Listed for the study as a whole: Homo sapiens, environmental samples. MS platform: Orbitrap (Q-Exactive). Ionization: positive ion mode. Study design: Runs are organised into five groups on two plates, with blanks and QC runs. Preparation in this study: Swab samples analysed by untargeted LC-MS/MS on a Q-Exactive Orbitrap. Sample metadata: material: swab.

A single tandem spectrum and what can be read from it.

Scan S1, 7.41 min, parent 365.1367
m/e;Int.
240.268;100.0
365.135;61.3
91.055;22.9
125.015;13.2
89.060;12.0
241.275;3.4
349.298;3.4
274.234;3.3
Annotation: Tentative composition C20H22NaO5+. A better scan would help confirm this. Much of the strong signal is not assigned to this ion.
